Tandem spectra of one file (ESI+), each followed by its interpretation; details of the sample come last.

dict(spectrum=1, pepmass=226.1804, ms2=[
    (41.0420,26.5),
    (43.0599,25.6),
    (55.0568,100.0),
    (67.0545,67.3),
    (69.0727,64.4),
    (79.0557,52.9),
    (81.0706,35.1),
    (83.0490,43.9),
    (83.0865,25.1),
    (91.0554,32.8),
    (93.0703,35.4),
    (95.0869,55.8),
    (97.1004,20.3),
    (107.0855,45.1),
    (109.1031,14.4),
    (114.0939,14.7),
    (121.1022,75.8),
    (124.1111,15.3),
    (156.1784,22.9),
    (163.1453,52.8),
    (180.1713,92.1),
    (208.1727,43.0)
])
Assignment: Ion formula C13H24NO2+; adduct and structure open. This scan alone may not settle the call. It comes off at 4.9 min.

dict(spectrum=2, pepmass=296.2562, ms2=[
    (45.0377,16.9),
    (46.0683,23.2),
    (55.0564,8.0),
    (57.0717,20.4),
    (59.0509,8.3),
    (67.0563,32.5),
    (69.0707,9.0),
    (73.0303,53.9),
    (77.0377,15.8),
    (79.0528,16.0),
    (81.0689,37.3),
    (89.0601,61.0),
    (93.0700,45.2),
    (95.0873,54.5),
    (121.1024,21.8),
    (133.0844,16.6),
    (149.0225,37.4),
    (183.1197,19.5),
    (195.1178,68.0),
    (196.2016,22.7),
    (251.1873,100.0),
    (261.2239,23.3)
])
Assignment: Best ion formula, uncertain: C18H34NO2+. This scan alone may not settle the call. Much of the strong signal is not assigned to this ion. It comes off at 4.8 min.

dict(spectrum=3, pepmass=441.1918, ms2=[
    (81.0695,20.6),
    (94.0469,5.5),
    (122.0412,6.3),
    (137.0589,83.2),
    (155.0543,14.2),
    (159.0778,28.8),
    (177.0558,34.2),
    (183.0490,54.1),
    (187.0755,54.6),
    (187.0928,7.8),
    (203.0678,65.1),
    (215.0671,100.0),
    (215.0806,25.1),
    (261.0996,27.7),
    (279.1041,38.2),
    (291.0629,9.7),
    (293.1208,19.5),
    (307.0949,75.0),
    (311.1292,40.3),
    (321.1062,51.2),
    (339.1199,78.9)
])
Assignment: Ion C25H29O7+, likely [M+H]+ of C25H28O7; structure open. It comes off at 5.0 min.

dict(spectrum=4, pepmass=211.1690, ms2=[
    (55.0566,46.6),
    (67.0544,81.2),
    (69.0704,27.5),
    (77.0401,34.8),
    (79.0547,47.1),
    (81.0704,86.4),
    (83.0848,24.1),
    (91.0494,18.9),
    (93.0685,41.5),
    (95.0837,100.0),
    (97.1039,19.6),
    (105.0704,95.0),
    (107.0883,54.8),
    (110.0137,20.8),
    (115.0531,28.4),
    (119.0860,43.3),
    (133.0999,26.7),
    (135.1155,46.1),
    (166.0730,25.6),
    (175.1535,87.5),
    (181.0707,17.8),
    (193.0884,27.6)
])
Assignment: Ion formula C13H23O2+; adduct and structure open. This scan alone may not settle the call. It comes off at 5.1 min.

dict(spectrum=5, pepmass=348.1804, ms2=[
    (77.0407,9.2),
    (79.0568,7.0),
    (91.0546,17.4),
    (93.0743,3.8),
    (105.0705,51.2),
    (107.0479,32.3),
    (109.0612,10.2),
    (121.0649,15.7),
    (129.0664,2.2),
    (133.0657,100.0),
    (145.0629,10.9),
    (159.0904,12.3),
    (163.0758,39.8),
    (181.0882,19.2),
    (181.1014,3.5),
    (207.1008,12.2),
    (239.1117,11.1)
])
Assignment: Ion C19H26NO5+, likely [M+NH4]+ of C19H22O5; structure open. It comes off at 4.8 min.
Ranked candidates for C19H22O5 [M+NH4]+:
0.09 OCC(O)COc1ccc(Cc2ccc(OCC3CO3)cc2)cc1
0.06 OCC(O)COc1ccccc1Cc1ccccc1OCC1CO1
0.05 OCC(O)COc1ccccc1Cc1ccc(OCC2CO2)cc1
0.80 other
Peaks:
91.0546 C7H7+
105.0705 C8H9+
121.0649 C8H9O+
133.0657 C9H9O+
163.0758 C10H11O2+
181.0882 C13H11N+•
207.1008 C12H15O3+

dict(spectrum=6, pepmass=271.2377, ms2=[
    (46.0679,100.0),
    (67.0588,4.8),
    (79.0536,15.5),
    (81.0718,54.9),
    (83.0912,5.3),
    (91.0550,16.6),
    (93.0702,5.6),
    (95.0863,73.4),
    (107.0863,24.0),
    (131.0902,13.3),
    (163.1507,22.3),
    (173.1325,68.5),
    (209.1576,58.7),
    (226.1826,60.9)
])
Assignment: Small ions: 95.0863 C7H11+, 79.0536 C6H7+. No formula scored well. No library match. It comes off at 4.8 min.

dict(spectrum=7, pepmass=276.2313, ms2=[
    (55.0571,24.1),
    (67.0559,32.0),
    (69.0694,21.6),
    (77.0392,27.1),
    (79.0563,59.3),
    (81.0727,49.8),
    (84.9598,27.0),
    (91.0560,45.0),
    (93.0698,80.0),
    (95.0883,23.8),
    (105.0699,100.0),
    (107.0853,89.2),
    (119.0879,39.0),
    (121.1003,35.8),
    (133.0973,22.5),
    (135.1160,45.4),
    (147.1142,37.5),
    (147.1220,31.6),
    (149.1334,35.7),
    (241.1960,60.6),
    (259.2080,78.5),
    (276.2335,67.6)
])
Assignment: Best ion formula, uncertain: C18H30NO+. This scan alone may not settle the call. It comes off at 4.6 min.

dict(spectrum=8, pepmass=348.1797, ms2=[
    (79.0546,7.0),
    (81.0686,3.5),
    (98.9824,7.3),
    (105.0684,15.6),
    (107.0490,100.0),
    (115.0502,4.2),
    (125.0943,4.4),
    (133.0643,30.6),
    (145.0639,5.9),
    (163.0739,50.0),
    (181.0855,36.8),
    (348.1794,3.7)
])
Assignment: Tentatively OCC(O)COc1ccc(Cc2ccc(OCC3CO3)cc2)cc1 (C19H22O5, [M+NH4]+). Class: Benzene and substituted derivatives. It comes off at 4.6 min.
Ranked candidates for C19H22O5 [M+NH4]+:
0.61 OCC(O)COc1ccc(Cc2ccc(OCC3CO3)cc2)cc1
0.39 other
Peaks:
79.0546 C6H7+
107.0490 C7H7O+
133.0643 C9H9O+
145.0639 C10H9O+
181.0855 C10H13O3+
348.1794 C19H26NO5+ (precursor)

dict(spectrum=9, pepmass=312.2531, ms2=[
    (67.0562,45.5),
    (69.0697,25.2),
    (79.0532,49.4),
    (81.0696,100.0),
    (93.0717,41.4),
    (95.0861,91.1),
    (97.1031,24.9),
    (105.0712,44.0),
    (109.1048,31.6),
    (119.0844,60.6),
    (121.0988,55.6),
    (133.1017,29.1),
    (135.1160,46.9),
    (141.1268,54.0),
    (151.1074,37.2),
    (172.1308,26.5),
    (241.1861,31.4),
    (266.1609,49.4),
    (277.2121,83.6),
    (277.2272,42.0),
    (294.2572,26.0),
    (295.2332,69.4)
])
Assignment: Ion formula C18H34NO3+; adduct and structure open. Much of the strong signal is not assigned to this ion. It comes off at 4.9 min.

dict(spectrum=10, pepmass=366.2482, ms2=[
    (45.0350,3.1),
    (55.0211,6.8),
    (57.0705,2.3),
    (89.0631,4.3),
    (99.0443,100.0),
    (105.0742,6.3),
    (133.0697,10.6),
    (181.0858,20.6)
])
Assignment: Tentatively C=CC(=O)OCCOCCOCCOCCOCCOCCCC (C17H32O7, [M+NH4]+). Class: Carboxylic acids and derivatives. It comes off at 4.9 min.
Ranked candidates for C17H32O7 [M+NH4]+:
0.62 C=CC(=O)OCCOCCOCCOCCOCCOCCCC
0.38 other
Peaks:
99.0443 C5H7O2+
181.0858 C10H13O3+

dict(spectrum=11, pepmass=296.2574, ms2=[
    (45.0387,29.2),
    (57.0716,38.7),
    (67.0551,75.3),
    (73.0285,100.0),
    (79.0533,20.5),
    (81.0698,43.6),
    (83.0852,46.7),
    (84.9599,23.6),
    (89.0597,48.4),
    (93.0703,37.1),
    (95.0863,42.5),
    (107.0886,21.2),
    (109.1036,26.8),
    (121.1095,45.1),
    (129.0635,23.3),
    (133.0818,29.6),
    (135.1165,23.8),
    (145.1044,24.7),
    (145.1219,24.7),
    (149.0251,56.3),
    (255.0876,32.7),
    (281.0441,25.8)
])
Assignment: Best ion formula, uncertain: C18H34NO2+. This scan alone may not settle the call. It comes off at 4.9 min.

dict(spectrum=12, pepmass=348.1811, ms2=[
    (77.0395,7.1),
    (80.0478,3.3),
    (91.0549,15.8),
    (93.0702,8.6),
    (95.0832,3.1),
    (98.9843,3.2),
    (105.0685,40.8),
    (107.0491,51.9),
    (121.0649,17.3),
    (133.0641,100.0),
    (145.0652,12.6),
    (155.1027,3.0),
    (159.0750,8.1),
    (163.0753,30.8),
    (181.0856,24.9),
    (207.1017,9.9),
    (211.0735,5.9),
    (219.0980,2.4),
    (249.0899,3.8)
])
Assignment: Ion C19H26NO5+, likely [M+NH4]+ of C19H22O5; structure open. It comes off at 4.8 min.
Ranked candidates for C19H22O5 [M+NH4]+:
0.09 OCC(O)COc1ccc(Cc2ccc(OCC3CO3)cc2)cc1
0.06 OCC(O)COc1ccccc1Cc1ccccc1OCC1CO1
0.05 OCC(O)COc1ccccc1Cc1ccc(OCC2CO2)cc1
0.80 other
Peaks:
77.0395 C6H5+
91.0549 C7H7+
93.0702 C7H9+
107.0491 C7H7O+
121.0649 C8H9O+
133.0641 C9H9O+
145.0652 C10H9O+
163.0753 C10H11O2+
181.0856 C10H13O3+
207.1017 C12H15O3+

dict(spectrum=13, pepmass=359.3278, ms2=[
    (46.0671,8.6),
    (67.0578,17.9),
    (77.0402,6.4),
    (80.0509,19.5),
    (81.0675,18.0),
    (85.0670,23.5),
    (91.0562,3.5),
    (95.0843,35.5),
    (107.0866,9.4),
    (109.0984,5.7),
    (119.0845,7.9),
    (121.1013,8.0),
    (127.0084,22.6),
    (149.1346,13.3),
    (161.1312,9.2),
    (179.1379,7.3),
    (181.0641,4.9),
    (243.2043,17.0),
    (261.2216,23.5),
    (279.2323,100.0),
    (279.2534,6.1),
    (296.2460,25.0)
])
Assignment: Small ions: 121.1013 C9H13+, 107.0866 C8H11+. No formula scored well. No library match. It comes off at 5.0 min.

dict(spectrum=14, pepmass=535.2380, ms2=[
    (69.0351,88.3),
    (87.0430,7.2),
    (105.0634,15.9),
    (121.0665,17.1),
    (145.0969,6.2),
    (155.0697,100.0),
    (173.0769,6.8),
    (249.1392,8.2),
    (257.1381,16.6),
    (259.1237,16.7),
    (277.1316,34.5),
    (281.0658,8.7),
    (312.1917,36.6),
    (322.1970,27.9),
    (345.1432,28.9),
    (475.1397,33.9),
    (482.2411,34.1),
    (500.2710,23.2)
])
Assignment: Best ion formula, uncertain: C24H39O13+. Another ion of the same compound would help confirm this. It comes off at 4.6 min.

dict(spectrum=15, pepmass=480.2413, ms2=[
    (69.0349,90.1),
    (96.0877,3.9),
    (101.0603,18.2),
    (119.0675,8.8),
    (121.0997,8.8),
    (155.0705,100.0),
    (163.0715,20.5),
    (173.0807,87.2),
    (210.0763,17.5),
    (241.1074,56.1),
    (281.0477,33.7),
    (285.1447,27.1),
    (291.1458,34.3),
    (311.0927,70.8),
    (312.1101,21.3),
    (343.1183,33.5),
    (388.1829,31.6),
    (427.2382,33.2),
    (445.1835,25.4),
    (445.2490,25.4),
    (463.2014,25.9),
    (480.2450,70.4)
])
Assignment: Best ion formula, uncertain: C21H38NO11+. This scan alone may not settle the call. It comes off at 4.7 min.

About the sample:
Source given for the study: unidentified soil organisms
Acquired on: TripleTOF 5600
Material: soil
Method: positive mode, TripleTOF 5600
Dataset: Nitrogen deposition soil samples
Keywords: untargeted soil metabolomics
Accession: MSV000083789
